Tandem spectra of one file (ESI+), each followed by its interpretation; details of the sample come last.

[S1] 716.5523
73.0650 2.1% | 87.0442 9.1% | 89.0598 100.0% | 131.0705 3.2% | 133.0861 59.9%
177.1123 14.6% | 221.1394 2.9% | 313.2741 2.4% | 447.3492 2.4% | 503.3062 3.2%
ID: C36H78NO12+; most likely C36H74O12 as [M+NH4]+. No structure assigned. Confidence 0.77. RT 7.6 min.
Peak formulas, by exact mass: 177.1123: C8H17O4+ | 133.0861: C6H13O3+ | 89.0598: C4H9O2+ | 87.0442: C4H7O2+
Candidates for C36H74O12 [M+NH4]+, with the chance of each: CCCCCCCCCCCCCCOCCOCCOCCOCCOCCOCCOCCOCCOCCOCCOCCO (0.46) | none of these (0.54)

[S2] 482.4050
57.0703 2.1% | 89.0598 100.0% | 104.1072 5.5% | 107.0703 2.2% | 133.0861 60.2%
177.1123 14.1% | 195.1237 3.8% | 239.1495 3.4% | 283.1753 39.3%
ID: C25H56NO7+; most likely C25H52O7 as [M+NH4]+. No structure assigned. Likely class: Organooxygen compounds. Confidence 0.89. RT 7.4 min.
Peak formulas, by exact mass: 283.1753: C12H27O7+
Candidates for C25H52O7 [M+NH4]+, with the chance of each: CCCCCCCCCCCCCOCCOCCOCCOCCOCCOCCO (0.27) | CCCCCCCCCCCC(C)OCCOCCOCCOCCOCCOCCO (in silico) (0.08) | none of these (0.65)

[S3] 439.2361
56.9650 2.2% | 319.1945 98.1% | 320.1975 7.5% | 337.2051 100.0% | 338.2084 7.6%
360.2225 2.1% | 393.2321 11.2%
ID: Tentative formulas, best first: C23H36ClN2O4+, score 0.17. Precursor loses CH2O2 to 393.2321. RT 7.3 min.

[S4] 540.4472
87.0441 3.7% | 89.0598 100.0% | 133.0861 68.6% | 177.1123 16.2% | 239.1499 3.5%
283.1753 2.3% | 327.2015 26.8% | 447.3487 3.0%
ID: [M+NH4]+ of C28H58O8; a weak lead is CCCCCCCCCCCCCCOCCOCCOCCOCCOCCOCCOCCO or something close to it. Confidence 0.61. RT 7.7 min.
Peak formulas, by exact mass: 327.2015: C14H31O8+
Candidates for C28H58O8 [M+NH4]+, with the chance of each: CCCCCCCCCCCCCCOCCOCCOCCOCCOCCOCCOCCO (0.61) | none of these (0.39)

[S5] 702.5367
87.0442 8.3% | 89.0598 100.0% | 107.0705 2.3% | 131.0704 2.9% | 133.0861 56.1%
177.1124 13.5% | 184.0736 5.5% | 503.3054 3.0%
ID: C35H76NO12+; most likely C35H72O12 as [M+NH4]+. No structure assigned. Confidence 0.86. RT 7.2 min.
Peak formulas, by exact mass: 177.1124: C8H17O4+ | 133.0861: C6H13O3+ | 89.0598: C4H9O2+ | 87.0442: C4H7O2+
Candidates for C35H72O12 [M+NH4]+, with the chance of each: CCCCCCCCCCCCCOCCOCCOCCOCCOCCOCCOCCOCCOCCOCCOCCO (0.46) | CC(C)CCCCCCCCCCOCCOCCOCCOCCOCCOCCOCCOCCOCCOCCOCCO (0.04) | none of these (0.50)

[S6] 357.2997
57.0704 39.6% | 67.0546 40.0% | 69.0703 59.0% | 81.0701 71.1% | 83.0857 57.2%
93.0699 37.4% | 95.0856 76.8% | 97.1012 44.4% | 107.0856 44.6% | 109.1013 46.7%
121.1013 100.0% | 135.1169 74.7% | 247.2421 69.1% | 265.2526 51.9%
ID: A weak lead: MG 18:1, C21H40O4, [M+H]+. Confidence 0.51. RT 7.8 min.
Peak formulas, by exact mass: 265.2526: C18H33O+ (C3H8O3 lost) | 247.2421: C18H31+ | 135.1169: C10H15+ | 121.1013: C9H13+ | 109.1013: C8H13+ | 107.0856: C8H11+ | 97.1012: C7H13+ | 95.0856: C7H11+ | 93.0699: C7H9+ | 83.0857: C6H11+ | 81.0701: C6H9+ | 69.0703: C5H9+ | 67.0546: C5H7+ | 57.0704: C4H9+

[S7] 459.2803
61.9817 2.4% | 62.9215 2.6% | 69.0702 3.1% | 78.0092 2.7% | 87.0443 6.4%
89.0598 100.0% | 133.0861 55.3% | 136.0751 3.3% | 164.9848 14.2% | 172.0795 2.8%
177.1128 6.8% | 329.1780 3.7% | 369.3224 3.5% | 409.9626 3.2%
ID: Tentatively decaethylene glycol, OCCOCCOCCOCCOCCOCCOCCOCCOCCOCCO (C20H42O11, [M+H]+). Likely class: Organooxygen compounds. Confidence 0.55. RT 7.6 min.
Peak formulas, by exact mass: 177.1128: C8H17O4+ | 133.0861: C6H13O3+ | 89.0598: C4H9O2+ | 87.0443: C4H7O2+
Candidates for C20H42O11 [M+H]+, with the chance of each: decaethylene glycol, OCCOCCOCCOCCOCCOCCOCCOCCOCCOCCO (0.55) | none of these (0.45)

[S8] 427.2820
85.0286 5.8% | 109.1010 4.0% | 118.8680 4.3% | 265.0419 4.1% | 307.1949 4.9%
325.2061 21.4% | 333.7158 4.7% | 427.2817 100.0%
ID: The ion is C25H40NaO4+. This ion alone may not settle the call. RT 7.4 min.

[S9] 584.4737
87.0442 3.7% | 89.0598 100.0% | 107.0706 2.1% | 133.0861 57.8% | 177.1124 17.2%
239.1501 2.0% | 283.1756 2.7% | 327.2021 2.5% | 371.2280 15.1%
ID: [M+NH4]+ of C30H62O9; a weak lead is CCCCCCCCCCCCCCOCCOCCOCCOCCOCCOCCOCCOCCO or something close to it. Likely class: Organooxygen compounds. Confidence 0.60. RT 7.7 min.
Peak formulas, by exact mass: 371.2280: C16H35O9+ | 177.1124: C8H17O4+ | 133.0861: C6H13O3+ | 89.0598: C4H9O2+
Candidates for C30H62O9 [M+NH4]+, with the chance of each: CCCCCCCCCCCCCCOCCOCCOCCOCCOCCOCCOCCOCCO (0.60) | none of these (0.40)

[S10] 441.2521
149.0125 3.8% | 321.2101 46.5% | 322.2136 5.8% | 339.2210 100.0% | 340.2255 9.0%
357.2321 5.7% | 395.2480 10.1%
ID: Tentative formulas, best first: C20H43O6P2+, score 0.15; C21H37N4O4S+, score 0.11. Precursor loses CH2O2 to 395.2480. RT 7.8 min.

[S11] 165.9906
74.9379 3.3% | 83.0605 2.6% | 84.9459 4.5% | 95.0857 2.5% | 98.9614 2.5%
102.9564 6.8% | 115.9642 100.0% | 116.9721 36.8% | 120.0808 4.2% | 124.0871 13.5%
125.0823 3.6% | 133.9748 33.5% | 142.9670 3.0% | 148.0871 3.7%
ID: Reads as inorganic or metal-containing ion. Confidence 0.80. RT 7.8 min.

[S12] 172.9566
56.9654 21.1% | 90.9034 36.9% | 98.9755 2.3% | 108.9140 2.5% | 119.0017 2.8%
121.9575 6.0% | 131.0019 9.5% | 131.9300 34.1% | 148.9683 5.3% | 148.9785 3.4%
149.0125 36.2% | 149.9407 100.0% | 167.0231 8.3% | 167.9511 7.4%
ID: Reads as inorganic or metal-containing ion. Confidence 0.80. RT 7.5 min.

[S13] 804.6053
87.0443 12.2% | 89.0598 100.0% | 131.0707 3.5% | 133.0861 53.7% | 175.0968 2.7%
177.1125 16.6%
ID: Fragments with one fitting formula: 133.0861 C6H13O3+, 89.0598 C4H9O2+, 87.0443 C4H7O2+. RT 7.6 min.

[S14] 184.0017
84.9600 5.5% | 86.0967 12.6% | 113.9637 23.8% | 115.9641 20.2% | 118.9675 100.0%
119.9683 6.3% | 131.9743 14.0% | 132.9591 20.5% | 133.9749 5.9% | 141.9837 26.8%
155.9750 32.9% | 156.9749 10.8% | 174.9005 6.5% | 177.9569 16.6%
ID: Reads as inorganic or metal-containing ion. Confidence 0.80. RT 7.5 min.

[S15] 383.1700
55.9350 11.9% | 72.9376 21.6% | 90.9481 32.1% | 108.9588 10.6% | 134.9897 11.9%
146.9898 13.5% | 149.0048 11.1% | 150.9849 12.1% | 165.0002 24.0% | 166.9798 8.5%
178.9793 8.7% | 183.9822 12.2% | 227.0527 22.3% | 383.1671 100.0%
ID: Reads as iron adduct ion (FeC13H33N3O6+). A better scan would help confirm this. Confidence 0.79. RT 7.7 min.

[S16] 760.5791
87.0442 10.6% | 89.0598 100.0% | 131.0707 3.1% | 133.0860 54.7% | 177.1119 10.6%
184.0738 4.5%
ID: [M+NH4]+ of C38H78O13; a weak lead is CCCCCCCCCCCCCCOCCOCCOCCOCCOCCOCCOCCOCCOCCOCCOCCOCCO or something close to it. Confidence 0.65. RT 7.6 min.
Peak formulas, by exact mass: 177.1119: C8H17O4+ | 133.0860: C6H13O3+ | 89.0598: C4H9O2+ | 87.0442: C4H7O2+
Candidates for C38H78O13 [M+NH4]+, with the chance of each: CCCCCCCCCCCCCCOCCOCCOCCOCCOCCOCCOCCOCCOCCOCCOCCOCCO (0.65) | none of these (0.35)

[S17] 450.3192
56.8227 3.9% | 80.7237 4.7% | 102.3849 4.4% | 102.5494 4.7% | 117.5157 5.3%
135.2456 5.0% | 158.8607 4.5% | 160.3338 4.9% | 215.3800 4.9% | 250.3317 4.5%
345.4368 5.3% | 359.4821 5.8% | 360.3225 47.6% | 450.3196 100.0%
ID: Best ion formula, uncertain: C24H45NNaO5+. A better scan would help confirm this. Confidence 0.72. RT 7.5 min.

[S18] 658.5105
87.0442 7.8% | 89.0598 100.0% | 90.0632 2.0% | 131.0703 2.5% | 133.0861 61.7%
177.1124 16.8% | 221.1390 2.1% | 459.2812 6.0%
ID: C33H72NO11+; most likely C33H68O11 as [M+NH4]+. No structure assigned. Likely class: Organooxygen compounds. Confidence 0.78. RT 7.3 min.
Peak formulas, by exact mass: 459.2812: C20H43O11+ | 177.1124: C8H17O4+ | 133.0861: C6H13O3+ | 89.0598: C4H9O2+ | 87.0442: C4H7O2+
Candidates for C33H68O11 [M+NH4]+, with the chance of each: C13-Alcohol-10-ethoxylate, CCCCCCCCCCCCCOCCOCCOCCOCCOCCOCCOCCOCCOCCOCCO (0.23) | CCCCCCCCCCCC(C)OCCOCCOCCOCCOCCOCCOCCOCCOCCOCCO (0.20) | CC(C)CCCCCCCCCCOCCOCCOCCOCCOCCOCCOCCOCCOCCOCCO (0.05) | none of these (0.52)

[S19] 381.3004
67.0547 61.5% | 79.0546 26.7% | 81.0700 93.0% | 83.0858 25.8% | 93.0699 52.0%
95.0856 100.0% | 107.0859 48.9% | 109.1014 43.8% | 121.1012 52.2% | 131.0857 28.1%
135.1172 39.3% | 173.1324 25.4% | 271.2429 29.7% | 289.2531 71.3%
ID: C23H41O4+; most likely C23H40O4 as [M+H]+. No structure assigned. Likely class: Glycerolipids. Confidence 0.97. RT 7.6 min.
Peak formulas, by exact mass: 289.2531: C20H33O+ (C3H8O3 lost) | 271.2429: C20H31+ | 173.1324: C13H17+ | 135.1172: C10H15+ | 131.0857: C10H11+ | 121.1012: C9H13+ | 109.1014: C8H13+ | 107.0859: C8H11+ | 95.0856: C7H11+ | 93.0699: C7H9+ | 83.0858: C6H11+ | 81.0700: C6H9+ | 79.0546: C6H7+ | 67.0547: C5H7+

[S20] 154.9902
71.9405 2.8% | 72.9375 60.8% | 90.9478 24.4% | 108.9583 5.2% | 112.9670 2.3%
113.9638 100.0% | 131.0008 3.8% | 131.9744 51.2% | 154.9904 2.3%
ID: Reads as inorganic or metal-containing ion. Confidence 0.80. RT 7.4 min.

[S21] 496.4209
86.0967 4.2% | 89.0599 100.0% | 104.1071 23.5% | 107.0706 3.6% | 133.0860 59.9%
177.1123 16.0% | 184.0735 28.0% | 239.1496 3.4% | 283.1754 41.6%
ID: Best ion formula, uncertain: C26H58NO7+. A better scan would help confirm this. Confidence 0.90. RT 7.7 min.
Peak formulas, by exact mass: 283.1754: C12H27O7+

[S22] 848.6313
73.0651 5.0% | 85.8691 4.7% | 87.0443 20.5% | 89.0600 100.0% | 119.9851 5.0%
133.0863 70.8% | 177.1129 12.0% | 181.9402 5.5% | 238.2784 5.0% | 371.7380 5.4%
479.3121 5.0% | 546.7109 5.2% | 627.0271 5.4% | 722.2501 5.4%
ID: C42H90NO15+; most likely C42H86O15 as [M+NH4]+. No structure assigned. Confidence 0.76. RT 7.5 min.
Peak formulas, by exact mass: 177.1129: C8H17O4+ | 133.0863: C6H13O3+ | 89.0600: C4H9O2+ | 87.0443: C4H7O2+ | 73.0651: C4H9O+
Candidates for C42H86O15 [M+NH4]+, with the chance of each: CCCCCCCCCCCCCCOCCOCCOCCOCCOCCOCCOCCOCCOCCOCCOCCOCCOCCOCCO (0.47) | none of these (0.53)

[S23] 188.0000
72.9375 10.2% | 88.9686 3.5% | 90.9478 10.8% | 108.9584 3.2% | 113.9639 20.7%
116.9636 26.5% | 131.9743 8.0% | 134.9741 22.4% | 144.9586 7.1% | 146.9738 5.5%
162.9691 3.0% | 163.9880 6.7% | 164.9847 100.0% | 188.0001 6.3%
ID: Reads as inorganic or metal-containing ion. Confidence 0.80. RT 7.6 min.

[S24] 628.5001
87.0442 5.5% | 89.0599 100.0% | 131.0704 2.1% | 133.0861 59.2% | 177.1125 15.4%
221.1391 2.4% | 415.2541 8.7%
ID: [M+NH4]+ of C32H66O10; a weak lead is CCCCCCCCCCCCCCOCCOCCOCCOCCOCCOCCOCCOCCOCCO or something close to it. Likely class: Organooxygen compounds. Confidence 0.66. RT 7.7 min.
Peak formulas, by exact mass: 415.2541: C18H39O10+ | 177.1125: C8H17O4+ | 133.0861: C6H13O3+ | 89.0599: C4H9O2+ | 87.0442: C4H7O2+
Candidates for C32H66O10 [M+NH4]+, with the chance of each: CCCCCCCCCCCCCCOCCOCCOCCOCCOCCOCCOCCOCCOCCO (0.66) | none of these (0.34)

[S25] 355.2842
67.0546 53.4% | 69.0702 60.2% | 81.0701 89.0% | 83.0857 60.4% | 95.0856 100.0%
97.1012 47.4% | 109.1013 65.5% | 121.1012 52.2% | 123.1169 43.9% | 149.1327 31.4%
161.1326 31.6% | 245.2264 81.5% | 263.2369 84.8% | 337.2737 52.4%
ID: C21H39O4+; most likely C21H38O4 as [M+H]+. No structure assigned. Confidence 0.97. RT 7.3 min.
Peak formulas, by exact mass: 337.2737: C21H37O3+ (H2O lost) | 263.2369: C18H31O+ (C3H8O3 lost) | 245.2264: C18H29+ | 161.1326: C12H17+ | 149.1327: C11H17+ | 123.1169: C9H15+ | 121.1012: C9H13+ | 109.1013: C8H13+ | 97.1012: C7H13+ | 95.0856: C7H11+ | 83.0857: C6H11+ | 81.0701: C6H9+ | 69.0702: C5H9+ | 67.0546: C5H7+

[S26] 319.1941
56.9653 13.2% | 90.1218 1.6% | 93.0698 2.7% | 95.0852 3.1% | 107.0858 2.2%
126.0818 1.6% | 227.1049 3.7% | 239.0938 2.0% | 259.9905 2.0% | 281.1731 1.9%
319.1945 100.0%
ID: Fragments with one fitting formula: 107.0858 C8H11+, 95.0852 C7H11+, 93.0698 C7H9+. RT 7.4 min.

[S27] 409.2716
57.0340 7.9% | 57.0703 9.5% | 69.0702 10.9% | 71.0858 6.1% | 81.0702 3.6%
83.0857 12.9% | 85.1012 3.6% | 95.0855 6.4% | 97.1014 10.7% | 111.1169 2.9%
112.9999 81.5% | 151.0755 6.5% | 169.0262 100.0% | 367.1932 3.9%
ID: C20H42O6P+; most likely C20H41O6P as [M+H]+. No structure assigned. Confidence 0.90. RT 7.7 min.
Peak formulas, by exact mass: 169.0262: C4H10O5P+ | 151.0755: C9H11O2+ | 112.9999: CH6O4P+ | 97.1014: C7H13+ | 95.0855: C7H11+ | 83.0857: C6H11+ | 71.0858: C5H11+ | 69.0702: C5H9+ | 57.0703: C4H9+ | 57.0340: C3H5O+
Candidates for C20H41O6P [M+H]+, with the chance of each: CCCCCCCCCCCCCCCC1OCC(COP(=O)(O)OC)O1 (in silico) (0.19) | none of these (0.81)

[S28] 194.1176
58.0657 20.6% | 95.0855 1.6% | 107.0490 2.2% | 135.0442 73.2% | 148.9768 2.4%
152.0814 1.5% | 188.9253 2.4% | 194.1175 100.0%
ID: Tentatively (4-carboxyphenyl)methyl-trimethylazanium, C[N+](C)(C)Cc1ccc(C(=O)O)cc1 (C11H16NO2, [M]+). Confidence 0.58. RT 7.5 min.
Peak formulas, by exact mass: 194.1175: C11H16NO2+ (precursor) | 135.0442: C8H7O2+ (C3H9N lost) | 58.0657: C3H8N+
Candidates for C11H16NO2 [M]+, with the chance of each: (4-carboxyphenyl)methyl-trimethylazanium, C[N+](C)(C)Cc1ccc(C(=O)O)cc1 (0.58) | (3-carboxyphenyl)methyl-trimethylazanium, C[N+](C)(C)Cc1cccc(C(=O)O)c1 (0.06) | none of these (0.36)

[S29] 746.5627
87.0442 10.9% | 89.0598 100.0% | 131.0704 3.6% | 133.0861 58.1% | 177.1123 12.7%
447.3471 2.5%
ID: C37H80NO13+; most likely C37H76O13 as [M+NH4]+. No structure assigned. Confidence 0.90. RT 7.3 min.
Peak formulas, by exact mass: 177.1123: C8H17O4+ | 133.0861: C6H13O3+ | 89.0598: C4H9O2+ | 87.0442: C4H7O2+
Candidates for C37H76O13 [M+NH4]+, with the chance of each: CCCCCCCCCCCCCOCCOCCOCCOCCOCCOCCOCCOCCOCCOCCOCCOCCO (0.46) | CC(C)CCCCCCCCCCOCCOCCOCCOCCOCCOCCOCCOCCOCCOCCOCCOCCO (0.04) | none of these (0.50)

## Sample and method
Sample origin: Mus musculus
Instrument: Q Exactive
Study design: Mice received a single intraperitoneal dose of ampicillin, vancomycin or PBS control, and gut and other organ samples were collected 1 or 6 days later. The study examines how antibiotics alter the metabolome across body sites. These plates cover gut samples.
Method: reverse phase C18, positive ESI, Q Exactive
Extract: methanol-water (1:1)
Data set: ABX 3D Mouse Plates 1-16
